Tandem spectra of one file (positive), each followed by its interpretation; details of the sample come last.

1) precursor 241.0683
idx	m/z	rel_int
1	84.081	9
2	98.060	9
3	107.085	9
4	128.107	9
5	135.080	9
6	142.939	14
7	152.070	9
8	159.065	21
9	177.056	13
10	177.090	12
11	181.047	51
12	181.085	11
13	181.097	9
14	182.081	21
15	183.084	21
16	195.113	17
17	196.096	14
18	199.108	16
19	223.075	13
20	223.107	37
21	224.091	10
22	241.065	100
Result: Losses from the precursor: C2H4O2 to 181.047. Small ions: 159.065 C7H11O4+, 98.060 C5H8NO+. Eluted at 0.9 min.

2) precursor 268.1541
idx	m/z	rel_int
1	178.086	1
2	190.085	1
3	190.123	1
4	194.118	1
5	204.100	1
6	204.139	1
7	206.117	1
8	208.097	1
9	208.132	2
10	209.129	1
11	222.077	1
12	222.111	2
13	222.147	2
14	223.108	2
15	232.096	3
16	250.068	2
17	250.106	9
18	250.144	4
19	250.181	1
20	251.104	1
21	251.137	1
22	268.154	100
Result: The ion is C14H22NO4+. Eluted at 1.1 min.

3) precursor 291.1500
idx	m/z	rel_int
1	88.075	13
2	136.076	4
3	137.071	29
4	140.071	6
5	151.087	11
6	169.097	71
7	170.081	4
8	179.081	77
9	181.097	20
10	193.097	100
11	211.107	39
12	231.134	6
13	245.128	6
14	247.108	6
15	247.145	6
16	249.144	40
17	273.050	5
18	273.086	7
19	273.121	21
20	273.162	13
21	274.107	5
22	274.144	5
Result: Small ions: 169.097 C8H13N2O2+, 140.071 C7H10NO2+, 88.075 C4H10NO+. Eluted at 1.2 min.

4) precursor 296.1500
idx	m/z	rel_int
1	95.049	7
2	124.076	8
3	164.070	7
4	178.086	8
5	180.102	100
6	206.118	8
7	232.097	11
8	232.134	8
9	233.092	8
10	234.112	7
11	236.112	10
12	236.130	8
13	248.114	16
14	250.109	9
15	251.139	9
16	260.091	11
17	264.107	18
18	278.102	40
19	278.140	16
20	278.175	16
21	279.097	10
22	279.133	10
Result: Best ion formula, uncertain: C15H22NO5+. Eluted at 1.1 min.

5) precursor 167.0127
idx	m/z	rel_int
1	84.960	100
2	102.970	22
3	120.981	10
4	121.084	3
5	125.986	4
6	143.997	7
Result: Likely inorganic or metal-containing ion. Eluted at 1.1 min.

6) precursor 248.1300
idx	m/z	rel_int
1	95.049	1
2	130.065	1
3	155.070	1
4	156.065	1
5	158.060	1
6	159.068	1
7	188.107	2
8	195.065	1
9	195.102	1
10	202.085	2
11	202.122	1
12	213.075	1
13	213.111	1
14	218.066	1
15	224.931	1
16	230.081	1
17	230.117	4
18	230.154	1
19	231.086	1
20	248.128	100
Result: Probably not a sample metabolite as such: calcium adduct ion, CaC11H23NONa+. Eluted at 1.0 min.

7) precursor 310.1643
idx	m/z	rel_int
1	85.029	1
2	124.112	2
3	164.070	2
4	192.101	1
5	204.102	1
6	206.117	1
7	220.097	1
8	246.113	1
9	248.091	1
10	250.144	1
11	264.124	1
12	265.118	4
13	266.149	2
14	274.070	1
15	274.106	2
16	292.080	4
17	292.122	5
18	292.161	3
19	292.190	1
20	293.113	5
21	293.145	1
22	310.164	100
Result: Best ion formula, uncertain: C16H24NO5+. Eluted at 1.1 min.

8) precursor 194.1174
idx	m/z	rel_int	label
1	84.057	1
2	85.028	1
3	85.060	2
4	95.060	2
5	99.044	2	C5H7O2+ loss of C6H9N
6	102.022	1
7	107.049	3	C7H7O+ loss of C4H9NO
8	124.050	1
9	127.039	3
10	130.016	7
11	135.044	41	C8H7O2+ loss of C3H9N
12	138.066	2
13	145.049	1
14	148.027	1
15	148.050	3
16	148.075	3	C9H10NO+ loss of C2H6O
17	148.111	1
18	149.071	2
19	166.085	2
20	176.069	4
21	176.106	7	C11H14NO+ loss of H2O
22	194.117	100	C11H16NO2+ (precursor)
Result: C11H16NO2+; most likely C11H15NO2 as [M+H]+. No structure assigned. A better scan would help confirm this. Eluted at 1.0 min.
Ranked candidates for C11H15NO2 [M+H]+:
2-phenyl-2-(propylamino)acetic acid, CCCNC(C(=O)O)c1ccccc1 (0.39)
something else (0.61)

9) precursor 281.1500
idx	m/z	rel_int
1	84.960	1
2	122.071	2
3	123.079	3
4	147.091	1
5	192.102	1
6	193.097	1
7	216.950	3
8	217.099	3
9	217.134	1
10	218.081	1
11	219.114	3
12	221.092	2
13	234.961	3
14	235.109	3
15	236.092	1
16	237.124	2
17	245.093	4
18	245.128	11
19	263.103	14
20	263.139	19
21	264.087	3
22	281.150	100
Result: Best ion formula, uncertain: C14H21N2O4+. Another ion of the same compound would help confirm this. Eluted at 1.1 min.

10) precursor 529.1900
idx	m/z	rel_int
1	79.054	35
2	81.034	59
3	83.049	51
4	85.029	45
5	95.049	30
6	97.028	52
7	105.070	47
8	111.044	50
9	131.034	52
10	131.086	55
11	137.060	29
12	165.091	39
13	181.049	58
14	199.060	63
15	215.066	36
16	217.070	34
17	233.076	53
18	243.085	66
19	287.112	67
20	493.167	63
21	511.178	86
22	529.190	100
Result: Losses from the precursor: H2O to 511.178, 2 H2O to 493.167. Small ions: 131.086 C10H11+, 111.044 C6H7O2+, 105.070 C8H9+, 97.028 C5H5O2+, 95.049 C6H7O+, 85.029 C4H5O2+, 83.049 C5H7O+, 81.034 C5H5O+, 79.054 C6H7+. Eluted at 1.2 min.

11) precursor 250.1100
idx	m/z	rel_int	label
1	95.049	1	C6H7O+
2	111.044	2	C6H7O2+
3	124.076	2	C7H10NO+
4	138.055	1	C7H8NO2+
5	148.062	1
6	160.112	1	C11H14N+ loss of C2H2O4
7	162.091	1	C10H12NO+ loss of C3H4O3
8	176.107	1	C11H14NO+ loss of C2H2O3
9	186.091	2	C12H12NO+ loss of CH2O2 + H2O
10	188.106	2	C12H14NO+ loss of CH2O3
11	189.979	2
12	191.081	2
13	192.102	1	C11H14NO2+ loss of C2H2O2
14	204.102	5	C12H14NO2+ loss of CH2O2
15	205.097	2
16	206.117	2	C12H16NO2+ loss of CO2
17	226.929	1
18	232.081	5
19	232.097	7	C13H14NO3+ loss of H2O
20	232.116	1
21	232.133	4
22	250.107	100	C13H16NO4+ (precursor)
Result: Best ion formula, uncertain: C13H16NO4+. Eluted at 0.9 min.

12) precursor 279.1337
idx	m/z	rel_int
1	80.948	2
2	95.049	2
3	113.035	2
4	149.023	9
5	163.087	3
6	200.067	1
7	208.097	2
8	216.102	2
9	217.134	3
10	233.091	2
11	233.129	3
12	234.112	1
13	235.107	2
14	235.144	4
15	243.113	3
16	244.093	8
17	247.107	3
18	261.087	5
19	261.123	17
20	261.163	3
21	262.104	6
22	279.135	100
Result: Losses from the precursor: H2O to 261.123, CH4O to 247.107, 2 H2O to 243.113, CO2 to 235.144. Small ions: 113.035 C4H5N2O2+, 95.049 C6H7O+. Eluted at 1.0 min.

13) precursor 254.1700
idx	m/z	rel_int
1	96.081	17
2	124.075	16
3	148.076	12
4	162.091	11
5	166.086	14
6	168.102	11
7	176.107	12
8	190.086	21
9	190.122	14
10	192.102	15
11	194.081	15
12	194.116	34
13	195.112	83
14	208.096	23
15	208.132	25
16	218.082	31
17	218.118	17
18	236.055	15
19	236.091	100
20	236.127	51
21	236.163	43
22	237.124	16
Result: Small ions: 96.081 C6H10N+. Eluted at 1.2 min.

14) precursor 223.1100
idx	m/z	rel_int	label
1	91.054	1	C7H7+
2	99.044	1	C5H7O2+
3	136.076	2	C8H10NO+ loss of C3H5NO2
4	149.023	1	C8H5O3+ loss of C3H10N2
5	149.096	1	C10H13O+ loss of CH2N2O2
6	151.086	1	C8H11N2O+ loss of C3H4O2
7	154.086	1	C8H12NO2+ loss of C3H3NO
8	161.107	4	C10H13N2+ loss of CH2O3
9	163.086	4	C9H11N2O+ loss of C2H4O2
10	163.112	2
11	164.070	3	C9H10NO2+ loss of C2H5NO
12	177.102	9	C10H13N2O+ loss of CH2O2
13	178.086	3	C10H12NO2+ loss of CH3NO
14	179.081	3	C9H11N2O2+ loss of C2H4O
15	179.118	3	C10H15N2O+ loss of CO2
16	195.113	2	C10H15N2O2+ loss of CO
17	199.989	1
18	205.060	3
19	205.097	22	C11H13N2O2+ loss of H2O
20	205.135	6
21	206.080	4	C11H12NO3+ loss of NH3
22	223.107	100	C11H15N2O3+ (precursor)
Result: C11H15N2O3+; most likely C11H14N2O3 as [M+H]+. No structure assigned. Eluted at 1.0 min.

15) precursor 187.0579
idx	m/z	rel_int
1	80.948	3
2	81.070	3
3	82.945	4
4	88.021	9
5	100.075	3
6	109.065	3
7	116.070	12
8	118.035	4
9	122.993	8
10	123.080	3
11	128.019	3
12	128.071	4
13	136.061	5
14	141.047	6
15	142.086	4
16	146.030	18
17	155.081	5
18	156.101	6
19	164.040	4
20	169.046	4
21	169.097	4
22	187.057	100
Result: Best ion formula, uncertain: C6H12NaO5+. A better scan would help confirm this. Eluted at 0.9 min.

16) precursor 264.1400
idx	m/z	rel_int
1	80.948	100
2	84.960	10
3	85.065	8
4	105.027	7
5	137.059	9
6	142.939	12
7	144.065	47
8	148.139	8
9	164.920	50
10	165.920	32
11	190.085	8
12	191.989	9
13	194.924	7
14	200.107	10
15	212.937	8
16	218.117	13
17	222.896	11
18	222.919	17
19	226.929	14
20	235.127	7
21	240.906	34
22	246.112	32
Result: Small ions: 85.065 C5H9O+. Eluted at 0.8 min.

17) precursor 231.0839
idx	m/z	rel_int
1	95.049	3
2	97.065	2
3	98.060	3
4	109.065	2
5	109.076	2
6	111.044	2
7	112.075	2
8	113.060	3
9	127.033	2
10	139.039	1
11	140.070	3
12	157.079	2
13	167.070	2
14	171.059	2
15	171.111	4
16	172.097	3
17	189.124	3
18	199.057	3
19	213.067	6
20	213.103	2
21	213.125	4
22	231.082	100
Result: Losses from the precursor: CH4O to 199.057. Small ions: 140.070 C7H10NO2+, 112.075 C6H10NO+, 109.076 C6H9N2+, 98.060 C5H8NO+, 95.049 C6H7O+. Eluted at 1.0 min.

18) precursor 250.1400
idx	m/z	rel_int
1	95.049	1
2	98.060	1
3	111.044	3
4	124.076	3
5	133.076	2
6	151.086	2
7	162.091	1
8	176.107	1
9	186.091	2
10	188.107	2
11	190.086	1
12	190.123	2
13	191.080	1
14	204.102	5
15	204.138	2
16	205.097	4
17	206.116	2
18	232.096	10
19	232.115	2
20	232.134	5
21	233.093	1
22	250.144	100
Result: Small ions: 124.076 C7H10NO+, 111.044 C6H7O2+, 98.060 C5H8NO+, 95.049 C6H7O+. Eluted at 1.1 min.

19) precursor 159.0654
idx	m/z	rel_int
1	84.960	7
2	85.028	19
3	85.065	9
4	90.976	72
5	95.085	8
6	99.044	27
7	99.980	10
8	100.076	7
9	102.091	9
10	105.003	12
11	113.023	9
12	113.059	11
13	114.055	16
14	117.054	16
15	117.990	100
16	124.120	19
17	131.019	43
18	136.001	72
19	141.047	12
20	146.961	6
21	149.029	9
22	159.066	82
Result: The ion is C7H11O4+. A better scan would help confirm this. Eluted at 0.8 min.

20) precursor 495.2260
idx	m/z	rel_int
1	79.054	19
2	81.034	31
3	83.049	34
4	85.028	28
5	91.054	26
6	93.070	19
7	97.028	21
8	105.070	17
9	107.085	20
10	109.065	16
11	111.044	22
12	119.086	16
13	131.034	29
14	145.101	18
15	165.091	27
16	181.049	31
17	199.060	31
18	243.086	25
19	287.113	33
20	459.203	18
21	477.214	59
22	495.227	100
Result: Losses from the precursor: H2O to 477.214. Tentative formulas, best first: C22H39O10S+ (score 0.81, explains 100%). Assuming C22H39O10S+: fragment formulas: 477.214 C22H37O9S+, 459.203 C22H35O8S+, 287.113 C13H19O7+, 243.086 C11H15O6+, 199.060 C9H11O5+, 181.049 C9H9O4+, 165.091 C10H13O2+, 131.034 C5H7O4+, 119.086 C9H11+, 111.044 C6H7O2+, 109.065 C7H9O+, 107.085 C8H11+, 105.070 C8H9+, 97.028 C5H5O2+, 93.070 C7H9+, 91.054 C7H7+, 85.028 C4H5O2+, 83.049 C5H7O+, 81.034 C5H5O+, 79.054 C6H7+. Eluted at 0.9 min.

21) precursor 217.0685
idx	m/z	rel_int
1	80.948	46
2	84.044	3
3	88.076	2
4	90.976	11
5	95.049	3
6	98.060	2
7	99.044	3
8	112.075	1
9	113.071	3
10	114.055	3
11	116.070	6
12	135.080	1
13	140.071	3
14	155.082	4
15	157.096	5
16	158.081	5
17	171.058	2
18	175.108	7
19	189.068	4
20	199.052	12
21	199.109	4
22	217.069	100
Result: Likely inorganic or metal-containing ion. A better scan would help confirm this. Eluted at 0.9 min.

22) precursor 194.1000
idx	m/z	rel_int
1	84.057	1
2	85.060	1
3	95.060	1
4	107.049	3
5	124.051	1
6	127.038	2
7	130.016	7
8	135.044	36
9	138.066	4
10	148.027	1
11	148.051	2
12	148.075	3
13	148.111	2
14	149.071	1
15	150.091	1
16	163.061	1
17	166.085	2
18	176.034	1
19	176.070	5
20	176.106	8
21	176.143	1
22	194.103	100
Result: Small ions: 148.111 C10H14N+. Eluted at 1.0 min.
